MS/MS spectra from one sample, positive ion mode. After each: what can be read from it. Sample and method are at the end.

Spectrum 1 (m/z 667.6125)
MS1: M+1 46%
strong (>30%): 100.112 [C6H14N+] 105.070 [C8H9+] 382.387 384.326 [C26H42NO+] 384.401 386.341 [C26H44NO+] 649.651
medium (5-30%): 101.115 117.070 [C9H9+] 131.085 [C10H11+] 367.373 381.383 [C24H49N2O+] 383.393 385.406
ID: Ion formula probably C44H79N2O2+. Another ion of the same compound would help confirm this. Retention 27.0 min.

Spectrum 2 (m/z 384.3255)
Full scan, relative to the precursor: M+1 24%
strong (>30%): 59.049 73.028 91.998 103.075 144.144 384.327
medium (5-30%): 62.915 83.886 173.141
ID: Low-mass fragments fit 103.075 C5H11O2+, 73.028 C3H5O2+, 59.049 C3H7O+. Formula: undetermined. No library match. Retention 34.8 min.

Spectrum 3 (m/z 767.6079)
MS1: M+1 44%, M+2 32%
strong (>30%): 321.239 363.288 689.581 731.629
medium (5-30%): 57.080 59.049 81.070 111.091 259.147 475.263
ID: Losses from the precursor: HCl to 731.629. Low-mass fragments fit 111.091 C6H11N2+, 81.070 C6H9+, 59.049 C3H7O+. Formula: undetermined. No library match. Retention 25.3 min.

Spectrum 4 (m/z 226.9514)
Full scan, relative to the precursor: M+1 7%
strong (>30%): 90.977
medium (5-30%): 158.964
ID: Likely inorganic or metal-containing ion. Retention 34.8 min.

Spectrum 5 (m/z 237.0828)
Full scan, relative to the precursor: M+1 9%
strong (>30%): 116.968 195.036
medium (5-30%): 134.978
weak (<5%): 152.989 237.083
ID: Reads as calcium adduct ion (CaC8H21O3S+). Retention 33.0 min.

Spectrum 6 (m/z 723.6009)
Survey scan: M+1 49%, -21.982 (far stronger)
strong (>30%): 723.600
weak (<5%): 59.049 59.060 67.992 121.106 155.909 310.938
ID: Low-mass fragments fit 59.060 C2H7N2+, 59.049 C3H7O+. Formula: undetermined. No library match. Retention 30.2 min.

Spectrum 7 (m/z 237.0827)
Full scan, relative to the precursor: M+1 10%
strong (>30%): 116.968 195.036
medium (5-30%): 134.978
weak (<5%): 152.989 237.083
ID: Reads as calcium adduct ion (CaC8H21O3S+). Retention 32.7 min.

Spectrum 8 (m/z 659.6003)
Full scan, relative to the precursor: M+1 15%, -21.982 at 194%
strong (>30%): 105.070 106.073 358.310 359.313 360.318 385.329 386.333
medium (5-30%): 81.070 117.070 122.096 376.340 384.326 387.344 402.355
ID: Low-mass fragments fit 122.096 C8H12N+, 117.070 C9H9+, 105.070 C8H9+, 81.070 C6H9+. Formula: undetermined. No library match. Retention 28.7 min.

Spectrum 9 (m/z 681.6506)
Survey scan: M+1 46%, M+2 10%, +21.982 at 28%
strong (>30%): 100.112 [C6H14N+] 381.383 [C24H49N2O+] 645.628 [C42H81N2O2+ (2 H2O lost)]
medium (5-30%): 117.138 [C6H17N2+] 364.357 [C24H46NO+]
weak (<5%): 83.085
ID: [M+H]+ of C42H84N2O4; a weak lead is CCCCCCC(O)CCCCCCCCCCC(=O)NCCCCCCNC(=O)CCCCCCCCCCC(O)CCCCCC or something close to it. Retention 33.7 min.
Possible structures for C42H84N2O4 [M+H]+ (probability): CCCCCCC(O)CCCCCCCCCCC(=O)NCCCCCCNC(=O)CCCCCCCCCCC(O)CCCCCC (0.51); none of these (0.49)

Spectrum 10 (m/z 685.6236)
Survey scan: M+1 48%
strong (>30%): 105.070 [C8H9+] 384.325 [C26H42NO+] 386.341 [C26H44NO+]
medium (5-30%): 117.070 [C9H9+] 122.096 [C8H12N+] 131.085 [C10H11+] 355.297 401.351 [C26H45N2O+] 403.368 [C26H47N2O+]
weak (<5%): 95.086 145.101 [C11H13+] 159.117 173.132 367.297
ID: Ion formula probably C44H81N2O3+. Retention 24.5 min.
Possible structures for C44H80N2O3 [M+H]+ (probability): CCCCCCCCCCCCCCCCCC(=O)NCc1cccc(CNC(=O)CCCCCCCCCCC(O)CCCCCC)c1 (0.15); CCCCCCCCCCCCCCCCCC(=O)NCc1ccc(CNC(=O)CCCCCCCCCCC(O)CCCCCC)cc1 (in silico) (0.04); none of these (0.81)

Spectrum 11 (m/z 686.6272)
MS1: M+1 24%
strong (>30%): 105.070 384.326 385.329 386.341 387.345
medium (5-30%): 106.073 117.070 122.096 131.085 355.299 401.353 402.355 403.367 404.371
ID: Low-mass fragments fit 131.085 C10H11+, 122.096 C8H12N+, 117.070 C9H9+, 105.070 C8H9+. Formula: undetermined. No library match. Retention 24.9 min.

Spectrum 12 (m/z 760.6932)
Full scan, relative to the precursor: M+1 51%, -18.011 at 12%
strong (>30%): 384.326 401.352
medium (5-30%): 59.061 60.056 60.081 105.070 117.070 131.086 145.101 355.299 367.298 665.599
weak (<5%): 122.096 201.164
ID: Low-mass fragments fit 145.101 C11H13+, 131.086 C10H11+, 117.070 C9H9+, 105.070 C8H9+, 60.081 C3H10N+, 59.061 C2H7N2+. Formula: undetermined. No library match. Retention 34.8 min.

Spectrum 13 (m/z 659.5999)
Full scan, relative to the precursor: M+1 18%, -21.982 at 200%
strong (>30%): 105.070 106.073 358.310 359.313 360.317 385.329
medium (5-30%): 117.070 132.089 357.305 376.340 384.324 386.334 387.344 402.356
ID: Low-mass fragments fit 117.070 C9H9+, 105.070 C8H9+. Formula: undetermined. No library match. Retention 32.2 min.

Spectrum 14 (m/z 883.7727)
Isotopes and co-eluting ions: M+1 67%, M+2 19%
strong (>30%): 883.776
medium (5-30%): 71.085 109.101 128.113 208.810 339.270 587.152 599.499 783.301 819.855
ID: The ion is C55H104NaO6+. Another ion of the same compound would help confirm this. Retention 24.9 min.

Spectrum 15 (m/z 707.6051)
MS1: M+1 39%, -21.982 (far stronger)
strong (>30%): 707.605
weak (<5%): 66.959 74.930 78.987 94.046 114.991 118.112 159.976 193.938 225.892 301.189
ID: Ion formula probably C44H80N2NaO3+. Another ion of the same compound would help confirm this. Retention 31.7 min.

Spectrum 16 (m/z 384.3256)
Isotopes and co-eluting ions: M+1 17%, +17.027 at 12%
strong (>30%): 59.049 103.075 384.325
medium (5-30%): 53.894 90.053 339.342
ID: Low-mass fragments fit 103.075 C5H11O2+, 59.049 C3H7O+. Formula: undetermined. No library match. Retention 24.7 min.

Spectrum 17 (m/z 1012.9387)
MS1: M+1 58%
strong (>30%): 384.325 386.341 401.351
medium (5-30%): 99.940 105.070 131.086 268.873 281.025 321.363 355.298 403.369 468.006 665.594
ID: Low-mass fragments fit 131.086 C10H11+, 105.070 C8H9+. Formula: undetermined. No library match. Retention 34.5 min.

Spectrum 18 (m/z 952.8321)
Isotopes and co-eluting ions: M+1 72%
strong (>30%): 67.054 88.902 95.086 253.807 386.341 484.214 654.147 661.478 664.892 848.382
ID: Ion formula probably C61H110NO6+. Much of the strong signal is not assigned to this ion. Retention 23.9 min.

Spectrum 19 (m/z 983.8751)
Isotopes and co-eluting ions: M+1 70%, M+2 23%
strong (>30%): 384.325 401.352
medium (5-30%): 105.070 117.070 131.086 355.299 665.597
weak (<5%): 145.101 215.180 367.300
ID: Low-mass fragments fit 131.086 C10H11+, 117.070 C9H9+, 105.070 C8H9+. Formula: undetermined. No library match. Retention 33.9 min.

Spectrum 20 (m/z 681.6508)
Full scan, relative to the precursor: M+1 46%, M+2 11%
strong (>30%): 100.112 [C6H14N+] 381.383 [C24H49N2O+] 645.628 [C42H81N2O2+ (2 H2O lost)]
medium (5-30%): 117.139 [C6H17N2+] 364.357 [C24H46NO+]
weak (<5%): 83.086
ID: [M+H]+ of C42H84N2O4; a weak lead is CCCCCCC(O)CCCCCCCCCCC(=O)NCCCCCCNC(=O)CCCCCCCCCCC(O)CCCCCC or something close to it. Retention 28.7 min.
Possible structures for C42H84N2O4 [M+H]+ (probability): CCCCCCC(O)CCCCCCCCCCC(=O)NCCCCCCNC(=O)CCCCCCCCCCC(O)CCCCCC (0.51); none of these (0.49)

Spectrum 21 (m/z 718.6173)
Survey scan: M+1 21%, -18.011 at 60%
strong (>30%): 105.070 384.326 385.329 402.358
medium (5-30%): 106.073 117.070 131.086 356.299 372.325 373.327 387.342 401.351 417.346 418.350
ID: Low-mass fragments fit 131.086 C10H11+, 117.070 C9H9+, 105.070 C8H9+. Formula: undetermined. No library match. Retention 25.2 min.

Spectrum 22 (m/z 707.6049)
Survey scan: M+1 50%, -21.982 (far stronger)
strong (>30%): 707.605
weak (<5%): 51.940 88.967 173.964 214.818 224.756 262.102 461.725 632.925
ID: Ion formula probably C44H80N2NaO3+. Another ion of the same compound would help confirm this. Retention 32.7 min.

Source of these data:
Organism: Homo sapiens
MS platform: Thermo Q Exactive Orbitrap
Preparation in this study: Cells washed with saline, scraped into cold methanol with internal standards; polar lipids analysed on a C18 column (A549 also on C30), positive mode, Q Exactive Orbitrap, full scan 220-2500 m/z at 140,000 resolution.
Sample: material: lung cancer cells; method: reversed phase C30, positive mode; strain: A549; genotype: wild type; time: 24 hours; treatment: 13C3 serine tracer
Data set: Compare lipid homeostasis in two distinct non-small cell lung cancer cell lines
